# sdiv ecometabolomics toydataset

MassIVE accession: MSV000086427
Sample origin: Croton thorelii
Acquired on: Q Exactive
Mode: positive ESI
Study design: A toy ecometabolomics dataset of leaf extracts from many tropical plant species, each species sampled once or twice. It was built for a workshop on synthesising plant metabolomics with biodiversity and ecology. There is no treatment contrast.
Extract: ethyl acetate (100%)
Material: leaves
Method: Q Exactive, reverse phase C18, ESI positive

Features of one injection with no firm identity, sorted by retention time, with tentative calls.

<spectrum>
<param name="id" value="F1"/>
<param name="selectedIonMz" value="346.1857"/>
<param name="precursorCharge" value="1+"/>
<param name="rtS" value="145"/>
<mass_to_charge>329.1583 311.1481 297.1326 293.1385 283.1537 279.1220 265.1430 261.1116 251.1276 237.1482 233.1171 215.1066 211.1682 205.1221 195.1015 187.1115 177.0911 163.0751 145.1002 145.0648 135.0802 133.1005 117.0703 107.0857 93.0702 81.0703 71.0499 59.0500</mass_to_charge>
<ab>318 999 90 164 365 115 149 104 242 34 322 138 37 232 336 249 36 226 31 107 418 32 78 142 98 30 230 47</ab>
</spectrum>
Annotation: Ion formula probably C16H28NO7+.
Peaks:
59.0500 C3H7O+
71.0499 C4H7O+
93.0702 C7H9+
107.0857 C8H11+
117.0703 C9H9+
135.0802 C9H11O+
145.0648 C10H9O+
163.0751 C10H11O2+
187.1115 C13H15O+
195.1015 C11H15O3+
205.1221 C13H17O2+
215.1066 C14H15O2+
233.1171 C14H17O3+
251.1276 C14H19O4+ loss of C2H9NO3
293.1385 C16H21O5+ loss of 2 H2O + NH3

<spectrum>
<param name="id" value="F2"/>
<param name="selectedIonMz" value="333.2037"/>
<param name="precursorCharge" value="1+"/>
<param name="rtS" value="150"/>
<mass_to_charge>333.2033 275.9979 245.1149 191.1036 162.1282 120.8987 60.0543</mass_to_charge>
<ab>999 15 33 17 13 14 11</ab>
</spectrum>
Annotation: The ion is C18H30NaO4+. Another ion of the same compound would help confirm this.

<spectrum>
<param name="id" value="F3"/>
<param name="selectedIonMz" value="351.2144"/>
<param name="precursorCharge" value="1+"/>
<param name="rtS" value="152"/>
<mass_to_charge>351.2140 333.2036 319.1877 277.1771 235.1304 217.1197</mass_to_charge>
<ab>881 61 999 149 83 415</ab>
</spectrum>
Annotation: Ion formula probably C18H32NaO5+. Another ion of the same compound would help confirm this.

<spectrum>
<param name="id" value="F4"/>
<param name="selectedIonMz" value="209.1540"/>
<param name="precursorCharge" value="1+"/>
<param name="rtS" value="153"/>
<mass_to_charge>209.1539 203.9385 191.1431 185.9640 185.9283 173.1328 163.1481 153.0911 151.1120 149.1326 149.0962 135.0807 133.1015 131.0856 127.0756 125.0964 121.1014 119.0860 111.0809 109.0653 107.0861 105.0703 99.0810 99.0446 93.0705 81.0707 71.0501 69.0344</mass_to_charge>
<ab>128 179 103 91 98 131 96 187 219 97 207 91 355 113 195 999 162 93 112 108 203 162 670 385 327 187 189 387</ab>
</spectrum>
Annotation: Likely formula C13H20O2 ([M+H]+, ion C13H21O2+).
Peaks:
69.0344 C4H5O+
71.0501 C4H7O+
81.0707 C6H9+
93.0705 C7H9+
99.0446 C5H7O2+
99.0810 C6H11O+
105.0703 C8H9+
107.0861 C8H11+
109.0653 C7H9O+
111.0809 C7H11O+ loss of C6H10O
119.0860 C9H11+ loss of C4H10O2
121.1014 C9H13+ loss of C4H8O2
125.0964 C8H13O+ loss of C5H8O
127.0756 C7H11O2+ loss of C6H10
131.0856 C10H11+ loss of C3H10O2
133.1015 C10H13+ loss of C3H8O2
135.0807 C9H11O+ loss of C4H10O
149.0962 C10H13O+ loss of C3H8O
149.1326 C11H17+ loss of C2H4O2
151.1120 C10H15O+ loss of C3H6O
153.0911 C9H13O2+ loss of C4H8
163.1481 C12H19+ loss of CH2O2
173.1328 C13H17+ loss of 2 H2O
191.1431 C13H19O+ loss of H2O
209.1539 C13H21O2+ precursor
Structure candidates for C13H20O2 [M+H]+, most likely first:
CC(=O)C=CC12OC1(C)CCCC2(C)C: 11%
3,5,5-trimethyl-4-(3-oxobutyl)cyclohex-2-en-1-one, CC(=O)CCC1C(C)=CC(=O)CC1(C)C: 9%
something else: 80%

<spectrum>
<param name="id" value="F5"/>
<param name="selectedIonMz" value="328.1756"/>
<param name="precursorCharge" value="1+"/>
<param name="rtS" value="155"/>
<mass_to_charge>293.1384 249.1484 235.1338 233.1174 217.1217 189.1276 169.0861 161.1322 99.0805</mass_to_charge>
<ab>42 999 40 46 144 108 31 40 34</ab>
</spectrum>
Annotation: Ion formula probably C16H26NO6+.
Peaks:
189.1276 C13H17O+
233.1174 C14H17O3+ loss of C2H9NO3
235.1338 C14H19O3+ loss of C2H7NO3
249.1484 C15H21O3+ loss of CH5NO3
293.1384 C16H21O5+ loss of H2O + NH3

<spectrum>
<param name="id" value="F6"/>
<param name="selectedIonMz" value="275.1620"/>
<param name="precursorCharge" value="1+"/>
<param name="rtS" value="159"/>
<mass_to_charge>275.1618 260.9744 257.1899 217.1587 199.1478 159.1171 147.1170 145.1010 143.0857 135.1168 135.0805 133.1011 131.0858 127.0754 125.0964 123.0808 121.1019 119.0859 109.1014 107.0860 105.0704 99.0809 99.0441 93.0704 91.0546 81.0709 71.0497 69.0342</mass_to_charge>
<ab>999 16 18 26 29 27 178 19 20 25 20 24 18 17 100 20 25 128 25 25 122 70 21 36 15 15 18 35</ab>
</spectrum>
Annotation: Ion formula probably C15H24NaO3+.
Peaks:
69.0342 C4H5O+
71.0497 C4H7O+
81.0709 C6H9+
91.0546 C7H7+
93.0704 C7H9+
99.0441 C5H7O2+
99.0809 C6H11O+
105.0704 C8H9+
107.0860 C8H11+
109.1014 C8H13+
119.0859 C9H11+
121.1019 C9H13+
123.0808 C8H11O+
125.0964 C8H13O+
127.0754 C7H11O2+
131.0858 C10H11+
133.1011 C10H13+
135.0805 C9H11O+
135.1168 C10H15+
143.0857 C11H11+
145.1010 C11H13+
147.1170 C11H15+
159.1171 C12H15+
199.1478 C15H19+ loss of H5NaO3
217.1587 C15H21O+ loss of H3NaO2
275.1618 C15H24NaO3+ precursor

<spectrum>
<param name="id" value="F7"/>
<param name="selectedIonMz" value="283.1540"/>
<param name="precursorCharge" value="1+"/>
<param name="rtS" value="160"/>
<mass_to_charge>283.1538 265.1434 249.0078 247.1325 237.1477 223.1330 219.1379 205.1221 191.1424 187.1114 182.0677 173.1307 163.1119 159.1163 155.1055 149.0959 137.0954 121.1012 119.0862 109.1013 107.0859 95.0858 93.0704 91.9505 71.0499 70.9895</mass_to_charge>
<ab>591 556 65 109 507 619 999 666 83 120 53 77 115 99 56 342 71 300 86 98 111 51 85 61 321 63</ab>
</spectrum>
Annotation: Likely artemisinin, CC1CCC2C(C)C(=O)OC3OC4(C)CCC1C32OO4 or a close isomer (C15H22O5, [M+H]+).
Peaks:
71.0499 C4H7O+
93.0704 C7H9+
95.0858 C7H11+
107.0859 C8H11+
109.1013 C8H13+
119.0862 C9H11+
121.1012 C9H13+
149.0959 C10H13O+
163.1119 C11H15O+
187.1114 C13H15O+ loss of C2H8O4
205.1221 C13H17O2+ loss of C2H6O3
219.1379 C14H19O2+ loss of CH2O2 + H2O
223.1330 C13H19O3+ loss of C2H4O2
265.1434 C15H21O4+ loss of H2O
283.1538 C15H23O5+ precursor
Structure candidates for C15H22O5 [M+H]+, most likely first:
artemisinin, CC1CCC2C(C)C(=O)OC3OC4(C)CCC1C32OO4: 48%
CCC1C(=O)OC2OC3(C)CCC4CCCC1C42OO3: 10%
CC1CCC2CC(=O)OC3(C)OC4(C)CCC1C23OO4: 8%
CC1CCC2C(C)(C=O)OC3OC4(C)CCC1C32OO4: 8%
CC1C(=O)OC2OC3(C)CCC4(O)C(C)CCC1C24O3: 4%
something else: 22%

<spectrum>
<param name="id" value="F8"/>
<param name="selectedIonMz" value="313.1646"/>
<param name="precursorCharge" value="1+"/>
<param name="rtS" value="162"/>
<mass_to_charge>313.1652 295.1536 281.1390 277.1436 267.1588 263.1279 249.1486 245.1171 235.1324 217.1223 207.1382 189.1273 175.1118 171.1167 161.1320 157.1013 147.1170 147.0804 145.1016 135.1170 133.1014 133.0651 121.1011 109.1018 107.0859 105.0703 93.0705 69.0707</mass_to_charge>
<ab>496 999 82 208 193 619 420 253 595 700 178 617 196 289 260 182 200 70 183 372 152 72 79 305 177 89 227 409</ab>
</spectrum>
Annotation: Likely formula C16H24O6 ([M+H]+, ion C16H25O6+).
Peaks:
69.0707 C5H9+
93.0705 C7H9+
105.0703 C8H9+
107.0859 C8H11+
109.1018 C8H13+
121.1011 C9H13+
133.0651 C9H9O+
133.1014 C10H13+
135.1170 C10H15+
145.1016 C11H13+
147.0804 C10H11O+
147.1170 C11H15+
157.1013 C12H13+
161.1320 C12H17+
171.1167 C13H15+
175.1118 C12H15O+
189.1273 C13H17O+
207.1382 C13H19O2+
217.1223 C14H17O2+ loss of C2H8O4
245.1171 C15H17O3+ loss of CH8O3
249.1486 C15H21O3+ loss of CH2O2 + H2O
263.1279 C15H19O4+ loss of CH6O2
277.1436 C16H21O4+ loss of 2 H2O
281.1390 C15H21O5+ loss of CH4O
313.1652 C16H25O6+ precursor

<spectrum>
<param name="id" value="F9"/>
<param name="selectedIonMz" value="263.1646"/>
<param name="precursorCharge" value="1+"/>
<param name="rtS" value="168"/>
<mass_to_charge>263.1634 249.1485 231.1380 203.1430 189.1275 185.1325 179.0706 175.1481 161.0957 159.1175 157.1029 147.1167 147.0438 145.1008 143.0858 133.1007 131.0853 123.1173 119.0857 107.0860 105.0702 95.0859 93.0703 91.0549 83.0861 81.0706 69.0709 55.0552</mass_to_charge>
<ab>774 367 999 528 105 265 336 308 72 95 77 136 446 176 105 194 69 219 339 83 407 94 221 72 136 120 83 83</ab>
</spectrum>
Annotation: Losses from the precursor: CH4O to 231.1380, C2H4O2 to 203.1430. Low-mass fragments fit 159.1175 C12H15+, 147.1167 C11H15+, 143.0858 C11H11+, 131.0853 C10H11+, 123.1173 C9H15+, 119.0857 C9H11+, 107.0860 C8H11+, 105.0702 C8H9+, 95.0859 C7H11+, 93.0703 C7H9+, 91.0549 C7H7+, 83.0861 C6H11+, 81.0706 C6H9+.

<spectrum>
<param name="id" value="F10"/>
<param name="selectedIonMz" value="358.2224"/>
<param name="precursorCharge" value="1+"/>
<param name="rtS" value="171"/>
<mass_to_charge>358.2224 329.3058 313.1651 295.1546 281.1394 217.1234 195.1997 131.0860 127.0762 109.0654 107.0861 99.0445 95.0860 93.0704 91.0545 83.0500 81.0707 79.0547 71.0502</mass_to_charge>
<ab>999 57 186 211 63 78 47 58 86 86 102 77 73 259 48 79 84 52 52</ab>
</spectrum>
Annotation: Ion formula probably C18H32NO6+.
Peaks:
71.0502 C4H7O+
79.0547 C6H7+
81.0707 C6H9+
83.0500 C5H7O+
91.0545 C7H7+
93.0704 C7H9+
95.0860 C7H11+
99.0445 C5H7O2+
107.0861 C8H11+
109.0654 C7H9O+
127.0762 C7H11O2+
131.0860 C10H11+
281.1394 C15H21O5+ loss of C3H11NO
295.1546 C16H23O5+ loss of C2H9NO
313.1651 C16H25O6+ loss of C2H7N
358.2224 C18H32NO6+ precursor

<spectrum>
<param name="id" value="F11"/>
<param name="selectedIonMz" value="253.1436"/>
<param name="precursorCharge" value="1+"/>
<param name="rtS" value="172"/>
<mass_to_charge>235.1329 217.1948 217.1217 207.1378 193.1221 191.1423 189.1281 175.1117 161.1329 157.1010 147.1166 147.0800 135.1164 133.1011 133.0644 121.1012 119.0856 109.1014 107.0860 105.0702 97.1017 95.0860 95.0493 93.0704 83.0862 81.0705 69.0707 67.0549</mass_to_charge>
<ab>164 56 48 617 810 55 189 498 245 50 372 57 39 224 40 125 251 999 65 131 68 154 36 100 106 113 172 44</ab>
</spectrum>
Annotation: Likely formula C14H20O4 ([M+H]+, ion C14H21O4+).
Peaks:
67.0549 C5H7+
69.0707 C5H9+
81.0705 C6H9+
83.0862 C6H11+
93.0704 C7H9+
95.0860 C7H11+
97.1017 C7H13+
105.0702 C8H9+
107.0860 C8H11+
109.1014 C8H13+
119.0856 C9H11+
121.1012 C9H13+
133.0644 C9H9O+
133.1011 C10H13+
147.0800 C10H11O+
147.1166 C11H15+
157.1010 C12H13+ loss of C2H8O4
161.1329 C12H17+ loss of C2H4O4
175.1117 C12H15O+ loss of C2H6O3
189.1281 C13H17O+ loss of CH2O2 + H2O
193.1221 C12H17O2+ loss of C2H4O2
207.1378 C13H19O2+ loss of CH2O2
235.1329 C14H19O3+ loss of H2O

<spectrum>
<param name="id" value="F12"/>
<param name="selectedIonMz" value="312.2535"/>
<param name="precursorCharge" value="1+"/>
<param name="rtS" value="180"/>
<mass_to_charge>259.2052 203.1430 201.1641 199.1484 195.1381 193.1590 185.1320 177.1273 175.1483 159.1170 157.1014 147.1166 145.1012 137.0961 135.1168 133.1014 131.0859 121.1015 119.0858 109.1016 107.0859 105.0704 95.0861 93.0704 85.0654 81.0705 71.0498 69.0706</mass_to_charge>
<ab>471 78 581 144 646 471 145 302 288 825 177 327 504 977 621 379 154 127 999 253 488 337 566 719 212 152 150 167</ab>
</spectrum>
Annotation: Ion formula probably C18H34NO3+.
Peaks:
69.0706 C5H9+
71.0498 C4H7O+
81.0705 C6H9+
85.0654 C5H9O+
93.0704 C7H9+
95.0861 C7H11+
105.0704 C8H9+
107.0859 C8H11+
109.1016 C8H13+
119.0858 C9H11+
121.1015 C9H13+
131.0859 C10H11+
133.1014 C10H13+
135.1168 C10H15+
137.0961 C9H13O+
145.1012 C11H13+
147.1166 C11H15+
157.1014 C12H13+
159.1170 C12H15+
193.1590 C13H21O+
195.1381 C12H19O2+
199.1484 C15H19+
201.1641 C15H21+

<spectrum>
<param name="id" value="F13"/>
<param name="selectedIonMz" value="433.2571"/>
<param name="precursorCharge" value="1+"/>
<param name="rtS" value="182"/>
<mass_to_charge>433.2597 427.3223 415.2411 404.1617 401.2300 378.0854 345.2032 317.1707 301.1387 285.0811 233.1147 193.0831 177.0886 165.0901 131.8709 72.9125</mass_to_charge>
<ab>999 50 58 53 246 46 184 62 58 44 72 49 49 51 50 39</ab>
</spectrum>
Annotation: Ion formula probably C23H38NaO6+.

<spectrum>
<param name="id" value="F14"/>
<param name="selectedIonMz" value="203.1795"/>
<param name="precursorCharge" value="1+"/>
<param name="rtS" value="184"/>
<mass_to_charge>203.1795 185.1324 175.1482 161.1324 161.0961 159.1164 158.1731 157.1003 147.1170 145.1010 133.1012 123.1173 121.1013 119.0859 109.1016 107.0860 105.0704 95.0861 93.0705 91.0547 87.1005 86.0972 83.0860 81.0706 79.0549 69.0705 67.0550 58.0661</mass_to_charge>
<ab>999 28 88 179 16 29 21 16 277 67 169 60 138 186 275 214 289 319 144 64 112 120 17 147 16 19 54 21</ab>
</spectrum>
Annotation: Losses from the precursor: C2H4 to 175.1482, C3H6 to 161.1324, C4H8 to 147.1170. Low-mass fragments fit 161.1324 C12H17+, 147.1170 C11H15+, 133.1012 C10H13+, 123.1173 C9H15+, 121.1013 C9H13+, 119.0859 C9H11+, 109.1016 C8H13+, 107.0860 C8H11+, 105.0704 C8H9+, 95.0861 C7H11+, 93.0705 C7H9+, 91.0547 C7H7+, 83.0860 C6H11+, 81.0706 C6H9+, 79.0549 C6H7+, 69.0705 C5H9+, 67.0550 C5H7+. Often a marker: 91.0547 (benzyl or tropylium); isomers are possible.

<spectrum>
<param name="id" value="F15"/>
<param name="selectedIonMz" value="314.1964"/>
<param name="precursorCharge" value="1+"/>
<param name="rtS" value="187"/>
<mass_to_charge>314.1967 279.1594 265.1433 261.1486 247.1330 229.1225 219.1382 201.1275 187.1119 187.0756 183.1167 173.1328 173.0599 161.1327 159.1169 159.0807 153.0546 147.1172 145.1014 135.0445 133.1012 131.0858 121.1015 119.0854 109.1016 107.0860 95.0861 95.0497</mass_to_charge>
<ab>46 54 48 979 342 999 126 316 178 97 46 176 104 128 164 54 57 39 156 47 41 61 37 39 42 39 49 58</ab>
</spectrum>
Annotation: Ion formula probably C16H28NO5+.
Peaks:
95.0497 C6H7O+
95.0861 C7H11+
109.1016 C8H13+
131.0858 C10H11+
133.1012 C10H13+
135.0445 C8H7O2+
145.1014 C11H13+
153.0546 C8H9O3+
159.0807 C11H11O+
159.1169 C12H15+
161.1327 C12H17+
173.1328 C13H17+
183.1167 C14H15+
187.1119 C13H15O+
201.1275 C14H17O+
219.1382 C14H19O2+ loss of C2H9NO3
229.1225 C15H17O2+ loss of CH11NO3
247.1330 C15H19O3+ loss of CH9NO2
261.1486 C16H21O3+ loss of 2 H2O + NH3
265.1433 C15H21O4+ loss of CH7NO
279.1594 C16H23O4+ loss of H2O + NH3
314.1967 C16H28NO5+ precursor

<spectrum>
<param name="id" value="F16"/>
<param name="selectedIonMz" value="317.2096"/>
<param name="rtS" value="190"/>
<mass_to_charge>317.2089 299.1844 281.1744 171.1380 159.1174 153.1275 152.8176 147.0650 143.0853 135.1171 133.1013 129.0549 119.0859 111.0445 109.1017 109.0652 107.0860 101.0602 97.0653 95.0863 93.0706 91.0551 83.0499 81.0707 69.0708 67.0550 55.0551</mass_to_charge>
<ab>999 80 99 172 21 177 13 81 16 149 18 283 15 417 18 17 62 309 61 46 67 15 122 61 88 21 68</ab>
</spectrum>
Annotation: Ion formula probably C18H30NaO3+. Another ion of the same compound would help confirm this.
Peaks:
55.0551 C4H7+
67.0550 C5H7+
69.0708 C5H9+
81.0707 C6H9+
83.0499 C5H7O+
93.0706 C7H9+
95.0863 C7H11+
97.0653 C6H9O+
101.0602 C5H9O2+
107.0860 C8H11+
109.0652 C7H9O+
109.1017 C8H13+
111.0445 C6H7O2+
129.0549 C6H9O3+
133.1013 C10H13+
135.1171 C10H15+
153.1275 C10H17O+
159.1174 C12H15+
171.1380 C10H19O2+
317.2089 C18H30NaO3+ precursor

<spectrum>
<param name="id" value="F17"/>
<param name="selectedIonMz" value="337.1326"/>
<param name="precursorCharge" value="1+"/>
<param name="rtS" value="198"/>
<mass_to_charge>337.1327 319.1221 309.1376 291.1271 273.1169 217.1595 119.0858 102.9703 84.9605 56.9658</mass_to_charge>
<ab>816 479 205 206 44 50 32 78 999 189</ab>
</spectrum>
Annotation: Losses from the precursor: H2O to 319.1221, CO to 309.1376, CH2O2 to 291.1271.

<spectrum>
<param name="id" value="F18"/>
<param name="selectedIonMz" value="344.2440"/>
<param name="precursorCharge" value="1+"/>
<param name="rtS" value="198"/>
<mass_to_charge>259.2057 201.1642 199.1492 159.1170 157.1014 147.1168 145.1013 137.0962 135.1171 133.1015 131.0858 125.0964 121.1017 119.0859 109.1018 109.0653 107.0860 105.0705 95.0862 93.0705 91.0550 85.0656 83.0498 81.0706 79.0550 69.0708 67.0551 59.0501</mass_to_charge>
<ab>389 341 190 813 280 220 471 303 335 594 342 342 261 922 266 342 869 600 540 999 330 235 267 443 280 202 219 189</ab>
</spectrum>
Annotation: Ion formula probably C18H34NO5+.
Peaks:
59.0501 C3H7O+
67.0551 C5H7+
69.0708 C5H9+
79.0550 C6H7+
81.0706 C6H9+
83.0498 C5H7O+
85.0656 C5H9O+
91.0550 C7H7+
93.0705 C7H9+
95.0862 C7H11+
105.0705 C8H9+
107.0860 C8H11+
109.0653 C7H9O+
109.1018 C8H13+
119.0859 C9H11+
121.1017 C9H13+
125.0964 C8H13O+
131.0858 C10H11+
133.1015 C10H13+
135.1171 C10H15+
137.0962 C9H13O+
145.1013 C11H13+
147.1168 C11H15+
157.1014 C12H13+
159.1170 C12H15+
199.1492 C15H19+
201.1642 C15H21+

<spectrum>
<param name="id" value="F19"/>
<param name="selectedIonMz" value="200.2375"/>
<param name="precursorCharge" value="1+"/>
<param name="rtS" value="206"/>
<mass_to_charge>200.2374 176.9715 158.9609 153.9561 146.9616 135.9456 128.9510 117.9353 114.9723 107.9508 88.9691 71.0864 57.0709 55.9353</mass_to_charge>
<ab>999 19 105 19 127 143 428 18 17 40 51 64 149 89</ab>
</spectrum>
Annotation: Ion formula probably C13H30N+. The call may need more than this one scan.
